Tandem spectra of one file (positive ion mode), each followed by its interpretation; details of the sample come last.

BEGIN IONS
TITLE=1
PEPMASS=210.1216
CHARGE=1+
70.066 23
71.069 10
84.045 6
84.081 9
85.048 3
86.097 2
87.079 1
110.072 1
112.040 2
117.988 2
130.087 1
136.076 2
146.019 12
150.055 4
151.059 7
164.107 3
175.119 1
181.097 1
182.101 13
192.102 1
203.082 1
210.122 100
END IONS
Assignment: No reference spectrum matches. No formula scored well. Fragments with one fitting formula: 86.097 C5H12N+, 84.081 C5H10N+, 84.045 C4H6NO+, 70.066 C4H8N+. Often a marker: 84.081 (lysine or pipecolate immonium), 84.045 (glutamate or glutamine fragment), 70.066 (proline immonium); isomers are possible. RT = 25 s

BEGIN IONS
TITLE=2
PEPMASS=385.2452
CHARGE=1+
69.070 9 C5H9+
70.066 21 C4H8N+
72.081 7 C4H10N+
84.045 6 C4H6NO+
84.081 72 C5H10N+
86.097 46 C5H12N+
100.039 55 C4H6NO2+
102.091 24 C5H12NO+
112.039 5 C5H6NO2+
120.081 9 C8H10N+
129.102 6 C6H13N2O+
165.102 7 C9H13N2O+
167.118 13 C9H15N2O+
168.102 100 C9H14NO2+
183.113 23 C9H15N2O2+
185.129 40 C9H17N2O2+
186.113 9 C9H16NO3+
201.124 29 C9H17N2O3+
267.134 54 C13H19N2O4+
285.145 7 C13H21N2O5+
367.235 6 C18H31N4O4+ (H2O lost)
385.245 95 precursor
END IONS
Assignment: Ion C18H33N4O5+, likely [M+H]+ of C18H32N4O5; structure open. Confidence 0.85. RT = 147 s

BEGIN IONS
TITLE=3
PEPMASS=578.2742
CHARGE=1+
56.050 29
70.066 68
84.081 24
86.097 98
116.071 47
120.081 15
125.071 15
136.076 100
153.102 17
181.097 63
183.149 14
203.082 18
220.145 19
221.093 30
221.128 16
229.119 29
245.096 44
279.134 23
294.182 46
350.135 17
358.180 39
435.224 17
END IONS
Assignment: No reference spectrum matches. Formula candidates: C25H44N3O10S+, score 0.23. Fragments with one fitting formula: 153.102 C8H13N2O+, 136.076 C8H10NO+, 125.071 C6H9N2O+, 120.081 C8H10N+, 116.071 C5H10NO2+, 86.097 C5H12N+, 84.081 C5H10N+, 70.066 C4H8N+, 56.050 C3H6N+. Often a marker: 136.076 (tyrosine immonium), 86.097 (leucine or isoleucine immonium), 84.081 (lysine or pipecolate immonium); isomers are possible. RT = 146 s

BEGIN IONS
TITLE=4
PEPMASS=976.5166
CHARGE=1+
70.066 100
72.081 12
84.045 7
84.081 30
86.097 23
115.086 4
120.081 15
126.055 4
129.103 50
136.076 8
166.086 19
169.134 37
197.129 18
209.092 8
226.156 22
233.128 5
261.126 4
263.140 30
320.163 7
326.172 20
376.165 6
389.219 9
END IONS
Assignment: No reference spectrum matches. No formula scored well. Fragments with one fitting formula: 169.134 C9H17N2O+, 136.076 C8H10NO+, 129.103 C6H13N2O+, 120.081 C8H10N+, 86.097 C5H12N+, 84.081 C5H10N+, 84.045 C4H6NO+, 72.081 C4H10N+, 70.066 C4H8N+. Often a marker: 86.097 (leucine or isoleucine immonium), 84.081 (lysine or pipecolate immonium), 70.066 (proline immonium); isomers are possible. RT = 180 s

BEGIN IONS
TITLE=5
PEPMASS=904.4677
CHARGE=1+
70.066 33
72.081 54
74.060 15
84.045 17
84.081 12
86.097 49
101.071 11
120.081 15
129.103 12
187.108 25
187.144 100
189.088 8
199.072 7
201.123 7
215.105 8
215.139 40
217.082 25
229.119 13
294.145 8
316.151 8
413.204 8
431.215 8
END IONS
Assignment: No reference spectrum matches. No formula scored well. Fragments with one fitting formula: 129.103 C6H13N2O+, 120.081 C8H10N+, 101.071 C4H9N2O+, 86.097 C5H12N+, 84.081 C5H10N+, 84.045 C4H6NO+, 74.060 C3H8NO+, 72.081 C4H10N+, 70.066 C4H8N+. Often a marker: 120.081 (phenylalanine immonium), 86.097 (leucine or isoleucine immonium), 84.045 (glutamate or glutamine fragment); isomers are possible. RT = 183 s

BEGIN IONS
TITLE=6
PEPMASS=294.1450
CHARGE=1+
84.045 52 C4H6NO+
84.081 93 C5H10N+
99.044 4 C5H7O2+
101.107 5 C5H13N2+
120.081 5 C8H10N+
129.102 24 C6H13N2O+
134.081 4 C5H12NO3+
143.061 23 C9H7N2+
147.113 7 C6H15N2O2+
152.092 18 C5H14NO4+
155.118 5 C8H15N2O+
183.113 8 C9H15N2O2+
277.155 7
294.146 100 precursor
END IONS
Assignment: Tentative composition C14H20N3O4+. Another ion of the same compound would help confirm this. Confidence 0.65. RT = 38 s

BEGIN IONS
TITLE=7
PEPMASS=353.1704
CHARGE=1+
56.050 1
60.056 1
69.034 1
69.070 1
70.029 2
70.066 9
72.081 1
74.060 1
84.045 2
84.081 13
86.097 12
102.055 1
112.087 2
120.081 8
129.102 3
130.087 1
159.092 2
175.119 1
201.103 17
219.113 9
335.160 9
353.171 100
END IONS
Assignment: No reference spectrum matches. Formula candidates: C17H25N2O6+, score 0.84. The first would be C17H24N2O6 as [M+H]+. Assuming C17H25N2O6+: main product ions: 335.160 C17H23N2O5+, 219.113 C12H15N2O2+, 201.103 C12H13N2O+, 159.092 C10H11N2+, 130.087 C6H12NO2+, 129.102 C6H13N2O+, 120.081 C8H10N+, 102.055 C4H8NO2+, 86.097 C5H12N+, 84.081 C5H10N+, 84.045 C4H6NO+, 74.060 C3H8NO+, 72.081 C4H10N+, 70.066 C4H8N+, 70.029 C3H4NO+, 69.070 C5H9+, 69.034 C4H5O+, 56.050 C3H6N+. Losses from the precursor: H2O to 335.160. RT = 93 s

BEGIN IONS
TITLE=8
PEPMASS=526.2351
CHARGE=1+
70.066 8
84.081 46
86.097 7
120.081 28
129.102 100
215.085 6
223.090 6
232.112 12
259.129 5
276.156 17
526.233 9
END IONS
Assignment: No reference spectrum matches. Formula candidates: C26H37N3NaO5S+, score 0.09. Fragments with one fitting formula: 129.102 C6H13N2O+, 120.081 C8H10N+, 86.097 C5H12N+, 84.081 C5H10N+, 70.066 C4H8N+. Often a marker: 120.081 (phenylalanine immonium), 84.081 (lysine or pipecolate immonium); isomers are possible. RT = 124 s

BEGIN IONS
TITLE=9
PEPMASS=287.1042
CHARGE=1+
60.045 7 C2H6NO+
62.982 6
70.066 10 C4H8N+
72.081 5 C4H10N+
84.045 7 C4H6NO+
84.081 15 C5H10N+
110.072 5
120.081 8 C8H10N+
124.037 16 C4H7NNaO2+
129.103 9 C6H13N2O+
130.050 5 C5H8NO3+
144.040 11
162.050 3
180.063 17 C7H11NNaO3+
188.035 56 C5H11NNaO3S+ (C5H9NO lost)
196.082 9
223.106 84 C9H16N2NaO3+ (CH4OS lost)
269.089 4
287.104 100 precursor
END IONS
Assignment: [M+Na]+ of C10H20N2O4S; a weak lead is CC(C)C(N)C(=O)NC(CC[S+](C)[O-])C(=O)O or something close to it. Likely class: Carboxylic acids and derivatives. Another ion of the same compound would help confirm this. Confidence 0.59. RT = 22 s

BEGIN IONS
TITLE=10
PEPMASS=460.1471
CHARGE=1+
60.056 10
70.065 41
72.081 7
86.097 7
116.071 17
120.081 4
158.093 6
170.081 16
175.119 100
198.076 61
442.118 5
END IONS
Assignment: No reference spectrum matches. Formula candidates: C20H22N5O8+, score 0.16. Fragments with one fitting formula: 170.081 C8H12NO3+, 158.093 C6H12N3O2+, 116.071 C5H10NO2+, 86.097 C5H12N+, 72.081 C4H10N+, 70.065 C4H8N+. Often a marker: 70.065 (proline immonium); isomers are possible. RT = 198 s

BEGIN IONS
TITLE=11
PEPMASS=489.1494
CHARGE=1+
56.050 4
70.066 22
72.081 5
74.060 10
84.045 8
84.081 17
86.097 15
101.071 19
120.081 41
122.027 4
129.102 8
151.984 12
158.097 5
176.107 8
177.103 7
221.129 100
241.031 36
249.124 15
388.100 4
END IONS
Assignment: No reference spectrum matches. No formula scored well. Fragments with one fitting formula: 129.102 C6H13N2O+, 120.081 C8H10N+, 101.071 C4H9N2O+, 86.097 C5H12N+, 84.081 C5H10N+, 84.045 C4H6NO+, 74.060 C3H8NO+, 72.081 C4H10N+, 70.066 C4H8N+. Often a marker: 120.081 (phenylalanine immonium), 86.097 (leucine or isoleucine immonium), 84.081 (lysine or pipecolate immonium); isomers are possible. RT = 139 s

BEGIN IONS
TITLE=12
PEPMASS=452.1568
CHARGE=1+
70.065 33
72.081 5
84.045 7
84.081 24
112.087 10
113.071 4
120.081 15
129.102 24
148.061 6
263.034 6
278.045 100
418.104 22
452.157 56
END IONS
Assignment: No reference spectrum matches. Formula candidates: C22H22N5O6+, score 0.49. Fragments with one fitting formula: 148.061 C5H10NO4+, 129.102 C6H13N2O+, 120.081 C8H10N+, 112.087 C5H10N3+, 84.081 C5H10N+, 84.045 C4H6NO+, 72.081 C4H10N+, 70.065 C4H8N+. Often a marker: 120.081 (phenylalanine immonium), 84.081 (lysine or pipecolate immonium), 70.065 (proline immonium); isomers are possible. RT = 46 s

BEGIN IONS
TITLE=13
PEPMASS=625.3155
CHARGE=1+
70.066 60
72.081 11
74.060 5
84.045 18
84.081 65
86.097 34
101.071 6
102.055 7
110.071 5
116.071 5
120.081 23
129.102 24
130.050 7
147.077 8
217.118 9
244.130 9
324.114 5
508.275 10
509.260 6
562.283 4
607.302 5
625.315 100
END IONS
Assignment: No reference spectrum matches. No formula scored well. Fragments with one fitting formula: 147.077 C5H11N2O3+, 130.050 C5H8NO3+, 129.102 C6H13N2O+, 120.081 C8H10N+, 116.071 C5H10NO2+, 110.071 C5H8N3+, 102.055 C4H8NO2+, 101.071 C4H9N2O+, 86.097 C5H12N+, 84.081 C5H10N+, 84.045 C4H6NO+, 74.060 C3H8NO+, 72.081 C4H10N+, 70.066 C4H8N+. Often a marker: 120.081 (phenylalanine immonium), 86.097 (leucine or isoleucine immonium), 84.081 (lysine or pipecolate immonium); isomers are possible. RT = 141 s

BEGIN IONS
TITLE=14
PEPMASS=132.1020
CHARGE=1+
72.938 11
86.097 100 C5H12N+ (CH2O2 lost)
90.948 7
113.964 7
122.019 4
END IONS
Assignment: [M+H]+ of C6H13NO2; a weak lead is Isoleucine, CCC(C)C(N)C(=O)O or something close to it. Confidence 0.53. RT = 97 s.
Chance of each structure for C6H13NO2 [M+H]+: Isoleucine, CCC(C)C(N)C(=O)O (53%); Leucine, CC(C)CC(N)C(=O)O (6%); something else (41%)

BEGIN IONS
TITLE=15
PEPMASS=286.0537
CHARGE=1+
70.066 5
162.055 8 C9H8NO2+
168.066 4
210.068 5
215.016 4 C12H7O2S+ (C3H5NO lost)
243.048 78 C14H11O2S+ (HNCO lost)
252.066 13 C15H10NO3+ (H2S lost)
269.051 6
286.054 100 precursor
END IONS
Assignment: Ion C15H12NO3S+, likely [M+H]+ of C15H11NO3S; structure open. Confidence 0.78. RT = 210 s

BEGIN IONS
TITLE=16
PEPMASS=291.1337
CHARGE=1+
82.065 38 C5H8N+
84.081 6 C5H10N+
100.076 5 C5H10NO+
107.049 30 C7H7O+
128.071 11 C6H10NO2+
136.076 22 C8H10NO+
139.087 100 C7H11N2O+
217.134 7 C13H17N2O+ (C2H2O3 lost)
228.102 9 C14H14NO2+ (CH5NO2 lost)
245.129 51 C14H17N2O2+ (CH2O2 lost)
291.134 69 precursor
END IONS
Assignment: Tentative composition C15H19N2O4+. Confidence 0.56. RT = 53 s.
Chance of each structure for C15H18N2O4 [M+H]+: O=C(NC(Cc1ccc(O)cc1)C(=O)O)C1=NCCCC1 (in silico) (15%); something else (85%)

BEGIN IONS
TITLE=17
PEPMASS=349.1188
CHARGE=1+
60.045 22 C2H6NO+
70.066 11 C4H8N+
87.055 25 C3H7N2O+
96.045 13 C5H6NO+
102.055 13 C4H8NO2+
120.081 15 C8H10N+
126.055 31 C6H8NO2+
133.061 100 C4H9N2O3+
154.050 31 C7H8NO3+
171.077 24
189.087 80
204.139 30
217.082 50
253.074 21 C15H11NO3+•
254.081 24 C15H12NO3+ (C5H5NO lost)
292.097 41 C18H14NO3+ (C2H3NO lost)
304.097 40 C19H14NO3+ (CH3NO lost)
306.113 14 C19H16NO3+ (HNCO lost)
320.093 11 C19H14NO4+ (CH3N lost)
331.105 12
332.092 56 C20H14NO4+ (NH3 lost)
349.119 97 precursor
END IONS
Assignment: Tentative composition C20H17N2O4+. Confidence 0.76. RT = 184 s.
Chance of each structure for C20H16N2O4 [M+H]+: O=C1NCCc2c[nH]c3ccc4c(c23)C1C(c1ccc2c(c1)OCO2)O4 (8%); Cn1cc(C=C2Oc3cc(OCC(N)=O)ccc3C2=O)c2ccccc21 (6%); something else (86%)

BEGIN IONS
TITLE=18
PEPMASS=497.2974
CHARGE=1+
70.066 73 C4H8N+
86.097 12 C5H12N+
98.097 8 C6H12N+
127.087 5 C6H11N2O+
154.159 22 C10H20N+
155.082 6 C7H11N2O2+
169.134 7 C9H17N2O+
195.149 20 C11H19N2O+
198.149 13 C11H20NO2+
211.181 28 C12H23N2O+
215.139 100 C10H19N2O3+
223.144 6 C12H19N2O2+
239.176 21 C13H23N2O2+
272.161 4 C12H22N3O4+
283.166 4 C14H23N2O4+
340.224 19 C17H30N3O4+
END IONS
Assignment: Tentative composition C24H41N4O7+. Confidence 0.54. RT = 219 s

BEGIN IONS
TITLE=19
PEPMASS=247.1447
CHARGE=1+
69.070 3 C5H9+
70.029 18 C3H4NO+
70.066 21 C4H8N+
74.024 4 C2H4NO2+
84.081 18 C5H10N+
86.097 35 C5H12N+
103.054 3 C8H7+
110.071 24
120.081 6 C8H10N+
129.102 10 C6H13N2O+
130.065 3 C9H8N+
131.049 3 C9H7O+
164.082 5
176.118 6
201.139 37 C13H17N2+ (CH2O2 lost)
221.140 2
225.130 2
229.134 2 C14H17N2O+ (H2O lost)
230.118 2 C14H16NO2+ (NH3 lost)
239.150 3
245.128 2
247.145 100 precursor
END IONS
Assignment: Tentative composition C14H19N2O2+. Confidence 0.84. RT = 146 s

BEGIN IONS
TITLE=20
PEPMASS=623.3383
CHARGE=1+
70.066 42 C4H8N+
72.081 11 C4H10N+
84.045 7 C4H6NO+
84.081 18 C5H10N+
86.097 22 C5H12N+
102.055 4 C4H8NO2+
106.063 22 C5H9NNa+
120.081 8 C8H10N+
123.006 12 C4H4NaO3+
123.089 14 C5H12N2Na+
129.102 13 C6H13N2O+
136.076 3 C8H10NO+
205.095 4 C9H14N2NaO2+
223.106 14 C9H16N2NaO3+
225.121 3 C9H18N2NaO3+
279.216 5
323.122 3 C13H20N2NaO6+
323.207 12
413.240 5 C19H33N4O6+
423.223 8
523.322 5 C23H44N6NaO6+
623.338 100 precursor
END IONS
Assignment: Ion C27H48N6NaO9+, likely [M+Na]+ of C27H48N6O9; structure open. Likely class: Macrolactams. A better scan would help confirm this. Confidence 0.92. RT = 181 s.
Chance of each structure for C27H48N6O9 [M+Na]+: deferrioxamine E, O=C1CCC(O)=NCCCCCN(O)C(=O)CCC(O)=NCCCCCN(O)C(=O)CCC(O)=NCCCCCN1O (30%); something else (70%)

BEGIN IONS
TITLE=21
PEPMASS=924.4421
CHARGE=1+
70.066 100 C4H8N+
72.081 10 C4H10N+
84.045 7 C4H6NO+
84.081 26 C5H10N+
86.097 37 C5H12N+
102.055 5 C4H8NO2+
115.087 6 C5H11N2O+
120.081 15 C8H10N+
126.055 5 C6H8NO2+
129.102 15 C6H13N2O+
147.076 7 C5H11N2O3+
155.082 18 C7H11N2O2+
183.149 22 C10H19N2O+
188.144 6 C13H18N+
212.103 5 C9H14N3O3+
217.134 6 C13H17N2O+
244.130 5 C10H18N3O4+
252.133 6
263.139 6 C14H19N2O3+
285.196 5 C18H25N2O+
337.223 6
462.233 9
END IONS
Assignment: Tentative composition C42H63N9NaO13+. Another ion of the same compound would help confirm this. Confidence 0.55. RT = 198 s

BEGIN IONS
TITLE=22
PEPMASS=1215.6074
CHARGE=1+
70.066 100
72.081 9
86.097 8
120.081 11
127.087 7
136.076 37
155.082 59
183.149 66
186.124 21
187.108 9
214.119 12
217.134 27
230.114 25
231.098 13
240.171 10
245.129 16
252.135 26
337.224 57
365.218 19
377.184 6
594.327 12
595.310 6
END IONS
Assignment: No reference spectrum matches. No formula scored well. Fragments with one fitting formula: 155.082 C7H11N2O2+, 136.076 C8H10NO+, 127.087 C6H11N2O+, 120.081 C8H10N+, 86.097 C5H12N+, 72.081 C4H10N+, 70.066 C4H8N+. Often a marker: 136.076 (tyrosine immonium), 70.066 (proline immonium); isomers are possible. RT = 214 s

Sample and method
Source given for the study: Bacteria
Mass spectrometer: Q Exactive
Sample metadata: strain: JB182
Study: Cheese culture extracts 20190516
Tags: cheese, bacteria, siderophore
Repository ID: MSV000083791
